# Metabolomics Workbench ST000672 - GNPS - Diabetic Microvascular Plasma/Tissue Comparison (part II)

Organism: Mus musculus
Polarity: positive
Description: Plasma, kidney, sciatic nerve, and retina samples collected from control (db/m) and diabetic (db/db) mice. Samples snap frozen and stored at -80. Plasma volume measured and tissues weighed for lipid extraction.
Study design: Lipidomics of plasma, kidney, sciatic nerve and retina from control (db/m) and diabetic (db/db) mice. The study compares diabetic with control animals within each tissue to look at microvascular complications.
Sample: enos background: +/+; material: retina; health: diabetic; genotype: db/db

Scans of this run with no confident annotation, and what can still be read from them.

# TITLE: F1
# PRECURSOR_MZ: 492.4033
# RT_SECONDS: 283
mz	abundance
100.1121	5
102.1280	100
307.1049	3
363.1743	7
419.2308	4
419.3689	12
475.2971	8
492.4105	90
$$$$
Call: Low-mass fragments fit 102.1280 C6H16N+. Formula candidates: C30H54NO4+ 0.33.

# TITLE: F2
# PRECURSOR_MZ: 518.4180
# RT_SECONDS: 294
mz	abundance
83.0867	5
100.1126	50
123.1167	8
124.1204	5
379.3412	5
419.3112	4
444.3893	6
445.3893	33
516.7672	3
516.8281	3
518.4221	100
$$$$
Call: Low-mass fragments fit 123.1167 C9H15+, 100.1126 C6H14N+, 83.0867 C6H11+.

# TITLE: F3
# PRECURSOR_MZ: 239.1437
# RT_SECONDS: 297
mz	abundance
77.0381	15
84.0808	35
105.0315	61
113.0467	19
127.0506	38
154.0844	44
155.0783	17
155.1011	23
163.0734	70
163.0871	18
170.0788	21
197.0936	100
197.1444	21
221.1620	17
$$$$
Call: Low-mass fragments fit 77.0381 C6H5+.

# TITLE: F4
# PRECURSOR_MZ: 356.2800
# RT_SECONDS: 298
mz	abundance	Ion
88.1119	22
100.1135	8
102.0887	6
121.0641	11	C8H9O+
165.0961	22
227.1270	100	C12H19O4+ loss of C8H19N
229.1491	8
253.1440	13
285.1423	6
321.3065	7
338.3119	14
339.2341	7
339.2601	7
356.2802	66	precursor
$$$$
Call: Ion formula probably C20H38NO4+. This spectrum alone may not be enough to confirm it.

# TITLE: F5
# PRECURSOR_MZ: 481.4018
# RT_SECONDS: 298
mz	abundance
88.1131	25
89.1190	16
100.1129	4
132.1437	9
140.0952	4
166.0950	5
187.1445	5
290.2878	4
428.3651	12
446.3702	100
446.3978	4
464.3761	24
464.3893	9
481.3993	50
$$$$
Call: Ion formula probably C28H53N2O4+. This ion alone may not settle the call.

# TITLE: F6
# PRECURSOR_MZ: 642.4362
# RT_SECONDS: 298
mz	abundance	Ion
105.0688	12
385.2991	8
505.3523	8	C30H49O6+ loss of C8H11NO
607.4687	3
625.4101	100	C38H57O7+ loss of NH3
642.4363	47	precursor
$$$$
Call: Ion formula probably C38H60NO7+.
Candidates for C38H56O7 [M+NH4]+, with the chance of each: CCCCCCCCCCCCCCCC(=O)OCC(O)C1OC(c2ccc(C)cc2)OC2COC(c3ccc(C)cc3)OC21 (in silico) 10%; other 90%

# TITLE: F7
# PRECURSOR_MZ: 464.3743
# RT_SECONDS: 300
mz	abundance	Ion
74.0968	32	C4H12N+
100.1141	2
149.0253	10
171.1416	2
207.0335	3
223.0606	2
275.1643	5
343.0222	6
417.3242	5	C26H43NO3+•
419.3130	9
429.0985	3
431.0824	2
446.3647	4	C28H48NO3+ loss of H2O
464.3720	100	precursor
$$$$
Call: Ion formula probably C28H50NO4+.

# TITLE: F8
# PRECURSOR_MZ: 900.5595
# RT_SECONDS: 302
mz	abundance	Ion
623.5027	100
883.5338	14	C47H80O13P+ loss of NH3
900.5532	26	precursor
$$$$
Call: Ion C47H83NO13P+, likely [M+NH4]+ of C47H79O13P; structure open.
